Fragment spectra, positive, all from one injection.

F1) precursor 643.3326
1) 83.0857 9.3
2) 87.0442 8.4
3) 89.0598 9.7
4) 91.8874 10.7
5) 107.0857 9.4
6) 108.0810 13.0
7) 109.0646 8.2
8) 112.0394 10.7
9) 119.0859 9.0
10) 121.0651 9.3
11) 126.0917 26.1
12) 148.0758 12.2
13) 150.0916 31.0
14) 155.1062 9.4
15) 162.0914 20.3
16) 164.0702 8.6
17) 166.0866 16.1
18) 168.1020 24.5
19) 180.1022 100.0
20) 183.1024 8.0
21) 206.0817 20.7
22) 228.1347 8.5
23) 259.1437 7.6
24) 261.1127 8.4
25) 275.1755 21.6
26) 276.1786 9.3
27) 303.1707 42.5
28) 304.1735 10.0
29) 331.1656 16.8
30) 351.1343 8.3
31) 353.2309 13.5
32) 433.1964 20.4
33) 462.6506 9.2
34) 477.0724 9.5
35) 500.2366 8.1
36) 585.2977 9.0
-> Small ions: 166.0866 C9H12NO2+, 150.0916 C9H12NO+, 126.0917 C7H12NO+, 121.0651 C8H9O+, 119.0859 C9H11+, 112.0394 C5H6NO2+, 109.0646 C7H9O+, 108.0810 C7H10N+, 107.0857 C8H11+, 89.0598 C4H9O2+, 87.0442 C4H7O2+, 83.0857 C6H11+. Eluted at 3.8 min.

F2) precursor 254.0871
1) 55.0547 5.6 <C4H7+>
2) 70.0654 12.7 <C4H8N+>
3) 84.0809 7.2 <C5H10N+>
4) 87.0441 10.9 <C4H7O2+>
5) 89.0597 8.8 <C4H9O2+>
6) 99.0077 41.4 <C4H3O3+>
7) 101.0234 18.8 <C4H5O3+>
8) 101.0598 7.6 <C5H9O2+>
9) 117.0184 13.0 <C4H5O4+>
10) 124.0760 7.3 <C7H10NO+>
11) 129.0185 26.4 <C5H5O4+>
12) 129.0549 6.1 <C6H9O3+>
13) 138.0555 5.7 <C7H8NO2+>
14) 145.0134 100.0 <C5H5O5+>
15) 145.0498 42.0 <C6H9O4+>
16) 146.0167 6.9
17) 147.0654 5.3 <C6H11O4+>
18) 155.0816 24.1
19) 157.0496 76.1 <C7H9O4+>
20) 158.0529 6.9
21) 164.0705 6.9
22) 173.0447 54.7 <C7H9O5+>
23) 182.0816 7.8
24) 191.0553 64.5 <C7H11O6+>
25) 192.0659 13.3
26) 195.1134 6.1
27) 196.0972 7.2
28) 208.0971 8.2
29) 210.0766 5.2
30) 211.1446 7.1
31) 218.0812 6.7
32) 219.0500 42.5 <C8H11O7+>
33) 220.0524 5.6
34) 236.0921 18.8
35) 238.0712 12.7
36) 238.1189 5.3
-> Ion formula probably C8H16NO8+. Estimated probability 0.81. Eluted at 0.5 min.

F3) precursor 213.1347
1) 55.0547 3.7 <C4H7+>
2) 70.0654 31.0 <C4H8N+>
3) 72.0811 23.3 <C4H10N+>
4) 81.0336 2.9 <C5H5O+>
5) 84.0445 5.7 <C4H6NO+>
6) 101.0598 5.8 <C5H9O2+>
7) 112.0870 3.1 <C5H10N3+>
8) 113.0823 5.5 <C4H9N4+>
9) 114.0664 3.9 <C4H8N3O+>
10) 116.0708 45.9 <C5H10NO2+>
11) 125.0712 19.0 <C6H9N2O+>
12) 126.0915 5.9 <C7H12NO+>
13) 136.0760 3.9 <C8H10NO+>
14) 140.0711 2.9 <C7H10NO2+>
15) 144.1022 3.6 <C7H14NO2+>
16) 150.1027 5.7 <C8H12N3+>
17) 153.0660 4.8 <C7H9N2O2+>
18) 168.0657 4.1
19) 168.1021 4.4
20) 168.1133 9.3 <C8H14N3O+>
21) 168.1382 2.9
22) 170.0804 5.4 <C6H10N4O2+•>
23) 182.0927 6.2 <C8H12N3O2+>
24) 185.1037 8.6 <C7H13N4O2+>
25) 186.0877 9.0
26) 194.0818 3.0
27) 194.0928 5.0
28) 195.0769 24.6
29) 195.1132 3.5
30) 195.1244 10.5 <C9H15N4O+>
31) 196.0609 3.5
32) 196.0806 3.1
33) 196.0974 6.4
34) 196.1085 15.1 <C9H14N3O2+>
35) 198.0766 3.5
36) 213.1347 100.0 <C9H17N4O2+ precursor>
-> Ion C9H17N4O2+, likely [M+H]+ of C9H16N4O2; structure open. Estimated probability 0.83. Eluted at 0.4 min.

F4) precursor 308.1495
1) 55.0547 7.8 <C4H7+>
2) 69.0702 8.3 <C5H9+>
3) 71.0858 55.1 <C5H11+>
4) 72.0810 16.4 <C4H10N+>
5) 81.0700 7.5 <C6H9+>
6) 83.0856 8.7 <C6H11+>
7) 85.0649 7.6 <C5H9O+>
8) 93.0699 7.0 <C7H9+>
9) 95.0491 7.1 <C6H7O+>
10) 95.0855 8.3 <C7H11+>
11) 96.0444 30.9 <C5H6NO+>
12) 97.0648 6.5 <C6H9O+>
13) 99.0441 14.0 <C5H7O2+>
14) 99.0805 26.0 <C6H11O+>
15) 100.0757 100.0 <C5H10NO+>
16) 107.0856 8.8 <C8H11+>
17) 109.0649 11.5 <C7H9O+>
18) 118.0864 10.5 <C5H12NO2+>
19) 123.0442 87.9 <C7H7O2+>
20) 123.0806 8.9 <C8H11O+>
21) 124.0476 7.4
22) 125.0963 9.4 <C8H13O+>
23) 126.0916 27.5 <C7H12NO+>
24) 135.0807 8.8 <C9H11O+>
25) 139.0506 58.8
26) 149.0598 10.0 <C9H9O2+>
27) 149.0963 7.8 <C10H13O+>
28) 153.0408 12.9
29) 164.0706 14.9 <C9H10NO2+>
30) 166.0863 9.0 <C9H12NO2+>
31) 191.0705 34.1 <C11H11O3+>
32) 275.0916 7.0
33) 291.1341 23.3
34) 291.1708 12.2
35) 291.1948 6.9
36) 308.1498 6.5 <C16H22NO5+ precursor>
-> Ion formula probably C16H22NO5+. Estimated probability 0.78. Eluted at 2.9 min.

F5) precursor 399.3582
1) 57.0704 4.7 <C4H9+>
2) 60.0289 3.1
3) 64.9778 3.6
4) 67.0545 5.9 <C5H7+>
5) 74.9930 4.6
6) 77.8707 3.4
7) 81.0699 4.1 <C6H9+>
8) 93.0700 4.4 <C7H9+>
9) 95.0855 5.4 <C7H11+>
10) 128.9535 9.7
11) 147.0653 4.3
12) 175.1480 5.3 <C13H19+>
13) 190.0170 3.8
14) 208.2133 4.1
15) 212.1741 4.1
16) 222.0115 4.0
17) 283.7091 4.1
18) 293.7513 3.7
19) 296.2948 100.0 <C19H38NO+>
20) 297.2984 28.7
-> [M+H]+ of C23H46N2O3; a weak lead is pendecamaine, CCCCCCCCCCCCCCCC(=O)NCCC[N+](C)(C)CC(=O)[O-] or something close to it. Likely class: Carboxylic acids and derivatives. Estimated probability 0.59. Eluted at 5.3 min.
Structure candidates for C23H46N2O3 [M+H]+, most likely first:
- pendecamaine, CCCCCCCCCCCCCCCC(=O)NCCC[N+](C)(C)CC(=O)[O-]: 59%
- not listed: 41%

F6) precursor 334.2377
1) 67.0545 2.0
2) 69.0702 1.9
3) 71.0858 2.3 <C5H11+>
4) 81.0700 2.9 <C6H9+>
5) 86.0965 52.8 <C5H12N+>
6) 87.0998 3.2
7) 93.0698 2.3 <C7H9+>
8) 95.0856 3.4 <C7H11+>
9) 109.1012 2.3 <C8H13+>
10) 123.0442 5.5 <C7H7O2+>
11) 280.2355 4.2
12) 334.2376 100.0 <C20H32NO3+ precursor>
-> Ion C20H32NO3+, likely [M+H]+ of C20H31NO3; structure open. Likely class: Piperidines. Estimated probability 0.87. Eluted at 4.8 min.
Structure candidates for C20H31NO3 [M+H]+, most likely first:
- O=C(CCCCCCCCc1ccc(O)c(O)c1)N1CCCCC1 (in silico): 22%
- not listed: 78%

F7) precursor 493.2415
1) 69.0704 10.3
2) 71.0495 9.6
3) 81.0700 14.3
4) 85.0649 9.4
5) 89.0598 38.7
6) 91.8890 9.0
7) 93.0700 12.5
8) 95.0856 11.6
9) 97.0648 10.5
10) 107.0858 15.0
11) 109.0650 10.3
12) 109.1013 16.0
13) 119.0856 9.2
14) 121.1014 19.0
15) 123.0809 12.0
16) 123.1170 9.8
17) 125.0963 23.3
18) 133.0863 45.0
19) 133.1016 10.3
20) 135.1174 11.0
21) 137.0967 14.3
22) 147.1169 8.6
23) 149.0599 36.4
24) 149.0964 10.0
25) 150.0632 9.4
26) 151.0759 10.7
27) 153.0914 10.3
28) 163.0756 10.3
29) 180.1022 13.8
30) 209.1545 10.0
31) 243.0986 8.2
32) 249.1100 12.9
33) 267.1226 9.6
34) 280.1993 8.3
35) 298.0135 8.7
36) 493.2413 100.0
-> Small ions: 153.0914 C9H13O2+, 151.0759 C9H11O2+, 149.0964 C10H13O+, 147.1169 C11H15+, 137.0967 C9H13O+, 135.1174 C10H15+, 133.1016 C10H13+, 133.0863 C6H13O3+, 125.0963 C8H13O+, 123.1170 C9H15+, 123.0809 C8H11O+, 121.1014 C9H13+, 119.0856 C9H11+, 109.1013 C8H13+, 109.0650 C7H9O+, 107.0858 C8H11+, 97.0648 C6H9O+, 95.0856 C7H11+, 93.0700 C7H9+, 89.0598 C4H9O2+, 85.0649 C5H9O+, 81.0700 C6H9+, 71.0495 C4H7O+, 69.0704 C5H9+. Possible markers: 133.0863 (polyethylene glycol unit), 89.0598 (polyethylene glycol unit). Eluted at 4.4 min.

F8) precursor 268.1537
1) 55.0548 4.6 <C4H7+>
2) 70.0655 9.4 <C4H8N+>
3) 73.0286 5.1 <C3H5O2+>
4) 81.0336 3.6
5) 86.0965 3.3
6) 87.0442 3.9
7) 95.0857 5.7 <C7H11+>
8) 100.0757 10.5 <C5H10NO+>
9) 101.0598 41.0 <C5H9O2+>
10) 105.0701 3.5
11) 111.0441 3.5
12) 114.0915 8.0 <C6H12NO+>
13) 116.0707 3.5
14) 118.0864 100.0 <C5H12NO2+>
15) 119.0899 4.7
16) 120.0811 4.8 <C8H10N+>
17) 123.0806 3.7
18) 126.0917 3.4
19) 142.0865 23.5 <C7H12NO2+>
20) 151.0755 92.8 <C9H11O2+>
21) 152.0789 8.3
22) 162.0913 3.6
23) 176.1073 3.6
24) 178.0863 3.7
25) 192.1023 3.4
26) 204.1021 7.9 <C12H14NO2+>
27) 205.0862 3.8
28) 209.1288 6.0
29) 222.1129 4.5 <C12H16NO3+>
30) 222.1599 3.9
31) 227.0663 7.2
32) 250.1073 8.7
33) 250.1433 3.9
34) 251.1393 3.4
35) 255.0613 15.6
36) 268.1539 43.1 <C14H22NO4+ precursor>
-> Ion formula probably C14H22NO4+. Estimated probability 0.51. Eluted at 1.2 min.

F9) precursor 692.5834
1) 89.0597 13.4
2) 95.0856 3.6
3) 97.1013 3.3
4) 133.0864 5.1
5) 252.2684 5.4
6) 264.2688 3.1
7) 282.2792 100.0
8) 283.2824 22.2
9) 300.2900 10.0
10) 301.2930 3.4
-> Small ions: 133.0864 C6H13O3+, 89.0597 C4H9O2+. Tentative formulas, best first: C42H78NO6+ (74% of fragment height). Eluted at 5.0 min.

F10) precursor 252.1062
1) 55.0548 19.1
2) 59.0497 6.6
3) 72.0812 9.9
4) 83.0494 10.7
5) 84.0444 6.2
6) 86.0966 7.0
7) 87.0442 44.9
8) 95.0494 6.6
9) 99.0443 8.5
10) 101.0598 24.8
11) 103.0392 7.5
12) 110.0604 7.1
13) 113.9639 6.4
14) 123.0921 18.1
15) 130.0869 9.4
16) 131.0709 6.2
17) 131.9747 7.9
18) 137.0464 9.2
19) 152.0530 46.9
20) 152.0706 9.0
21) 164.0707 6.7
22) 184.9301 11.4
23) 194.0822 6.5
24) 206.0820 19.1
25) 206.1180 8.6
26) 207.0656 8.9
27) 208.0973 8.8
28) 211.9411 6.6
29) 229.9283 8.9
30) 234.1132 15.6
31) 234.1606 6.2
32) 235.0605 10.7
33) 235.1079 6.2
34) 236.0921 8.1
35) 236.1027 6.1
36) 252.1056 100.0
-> Small ions: 152.0706 C8H10NO2+, 110.0604 C6H8NO+, 103.0392 C4H7O3+, 101.0598 C5H9O2+, 99.0443 C5H7O2+, 95.0494 C6H7O+, 87.0442 C4H7O2+, 86.0966 C5H12N+, 84.0444 C4H6NO+, 83.0494 C5H7O+, 72.0812 C4H10N+. Possible markers: 86.0966 (leucine or isoleucine immonium). Eluted at 1.3 min.

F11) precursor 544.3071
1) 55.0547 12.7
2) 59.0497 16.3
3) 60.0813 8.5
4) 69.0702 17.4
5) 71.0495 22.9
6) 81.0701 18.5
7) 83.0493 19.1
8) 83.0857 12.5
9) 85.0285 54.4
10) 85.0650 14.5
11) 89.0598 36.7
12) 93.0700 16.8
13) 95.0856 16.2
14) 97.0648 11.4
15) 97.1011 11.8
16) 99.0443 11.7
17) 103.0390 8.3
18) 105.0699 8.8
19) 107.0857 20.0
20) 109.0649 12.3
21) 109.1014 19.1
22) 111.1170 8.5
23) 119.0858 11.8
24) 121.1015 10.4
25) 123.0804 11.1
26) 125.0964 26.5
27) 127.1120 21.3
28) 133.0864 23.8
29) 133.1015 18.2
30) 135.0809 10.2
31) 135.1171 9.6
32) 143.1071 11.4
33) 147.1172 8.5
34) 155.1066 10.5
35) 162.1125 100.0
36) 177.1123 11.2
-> Small ions: 162.1125 C7H16NO3+, 155.1066 C9H15O2+, 147.1172 C11H15+, 143.1071 C8H15O2+, 135.1171 C10H15+, 135.0809 C9H11O+, 133.1015 C10H13+, 133.0864 C6H13O3+, 127.1120 C8H15O+, 125.0964 C8H13O+, 123.0804 C8H11O+, 121.1015 C9H13+, 119.0858 C9H11+, 111.1170 C8H15+, 109.1014 C8H13+, 109.0649 C7H9O+, 107.0857 C8H11+, 105.0699 C8H9+, 103.0390 C4H7O3+, 99.0443 C5H7O2+, 97.1011 C7H13+, 97.0648 C6H9O+, 95.0856 C7H11+, 93.0700 C7H9+, 89.0598 C4H9O2+, 85.0650 C5H9O+, 85.0285 C4H5O2+, 83.0857 C6H11+, 83.0493 C5H7O+, 81.0701 C6H9+, 71.0495 C4H7O+, 69.0702 C5H9+, 60.0813 C3H10N+, 59.0497 C3H7O+, 55.0547 C4H7+. Possible markers: 133.0864 (polyethylene glycol unit), 89.0598 (polyethylene glycol unit), 85.0285 (the acylcarnitine marker). Eluted at 4.5 min.

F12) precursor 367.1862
1) 55.0547 4.7 <C4H7+>
2) 72.0811 5.4 <C4H10N+>
3) 86.0965 4.5 <C5H12N+>
4) 100.0757 10.9 <C5H10NO+>
5) 101.0598 37.7 <C5H9O2+>
6) 118.0864 100.0 <C5H12NO2+>
7) 119.0898 5.4
8) 120.0810 5.9 <C8H10N+>
9) 121.0650 5.8 <C8H9O+>
10) 130.0865 7.3 <C6H12NO2+>
11) 148.0761 10.3 <C9H10NO+>
12) 194.0816 36.2 <C10H12NO3+>
13) 195.0850 5.0
14) 250.1073 15.3 <C13H16NO4+>
15) 268.1181 5.0 <C13H18NO5+>
16) 367.1868 27.3 <C18H27N2O6+ precursor>
-> Ion C18H27N2O6+, likely [M+H]+ of C18H26N2O6; structure open. Likely class: Carboxylic acids and derivatives. Estimated probability 0.73. Eluted at 1.8 min.

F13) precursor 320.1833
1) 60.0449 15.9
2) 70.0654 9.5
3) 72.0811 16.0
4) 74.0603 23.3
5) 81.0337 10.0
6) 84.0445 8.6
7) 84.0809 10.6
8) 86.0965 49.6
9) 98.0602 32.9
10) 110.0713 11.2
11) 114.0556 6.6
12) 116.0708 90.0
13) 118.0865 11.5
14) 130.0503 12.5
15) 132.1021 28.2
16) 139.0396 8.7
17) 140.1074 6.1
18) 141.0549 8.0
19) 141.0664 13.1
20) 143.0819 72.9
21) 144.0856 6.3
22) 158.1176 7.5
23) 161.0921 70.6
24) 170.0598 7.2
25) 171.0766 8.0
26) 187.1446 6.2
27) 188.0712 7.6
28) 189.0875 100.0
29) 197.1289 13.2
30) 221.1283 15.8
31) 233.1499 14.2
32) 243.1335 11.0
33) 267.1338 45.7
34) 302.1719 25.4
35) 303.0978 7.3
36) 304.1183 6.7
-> Small ions: 171.0766 C7H11N2O3+, 161.0921 C6H13N2O3+, 158.1176 C8H16NO2+, 143.0819 C6H11N2O2+, 141.0664 C6H9N2O2+, 141.0549 C7H9O3+, 140.1074 C8H14NO+, 139.0396 C7H7O3+, 132.1021 C6H14NO2+, 130.0503 C5H8NO3+, 118.0865 C5H12NO2+, 116.0708 C5H10NO2+, 110.0713 C5H8N3+, 98.0602 C5H8NO+, 86.0965 C5H12N+, 84.0809 C5H10N+, 84.0445 C4H6NO+, 81.0337 C5H5O+, 74.0603 C3H8NO+, 72.0811 C4H10N+, 70.0654 C4H8N+, 60.0449 C2H6NO+. Possible markers: 86.0965 (leucine or isoleucine immonium). Eluted at 0.8 min.

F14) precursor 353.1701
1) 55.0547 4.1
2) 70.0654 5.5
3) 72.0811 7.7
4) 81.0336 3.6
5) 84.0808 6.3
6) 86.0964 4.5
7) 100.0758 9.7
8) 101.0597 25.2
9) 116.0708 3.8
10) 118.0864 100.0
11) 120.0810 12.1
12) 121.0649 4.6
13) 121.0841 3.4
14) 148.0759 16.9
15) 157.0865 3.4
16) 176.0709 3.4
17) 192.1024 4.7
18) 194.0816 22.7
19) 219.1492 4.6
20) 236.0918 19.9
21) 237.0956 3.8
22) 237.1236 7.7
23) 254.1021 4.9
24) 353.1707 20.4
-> Small ions: 120.0810 C8H10N+, 118.0864 C5H12NO2+, 101.0597 C5H9O2+, 100.0758 C5H10NO+, 84.0808 C5H10N+, 72.0811 C4H10N+, 70.0654 C4H8N+. Tentative formulas, best first: C17H25N2O6+ (97% of fragment height). Eluted at 1.1 min.

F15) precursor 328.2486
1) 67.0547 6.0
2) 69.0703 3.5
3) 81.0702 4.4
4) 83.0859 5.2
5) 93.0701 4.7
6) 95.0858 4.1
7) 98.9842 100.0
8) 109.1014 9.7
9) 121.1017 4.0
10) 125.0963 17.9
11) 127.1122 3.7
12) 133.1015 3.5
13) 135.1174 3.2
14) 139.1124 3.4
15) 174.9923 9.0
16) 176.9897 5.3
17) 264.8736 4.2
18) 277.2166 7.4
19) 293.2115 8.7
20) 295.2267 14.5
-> Ion C18H34NO4+, likely [M+NH4]+ of C18H30O4; structure open. Some main peaks are unassigned, so the spectrum may be mixed. Eluted at 5.1 min.

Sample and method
Organism or sample type: Homo sapiens
Mass spectrometer: Q Exactive
Study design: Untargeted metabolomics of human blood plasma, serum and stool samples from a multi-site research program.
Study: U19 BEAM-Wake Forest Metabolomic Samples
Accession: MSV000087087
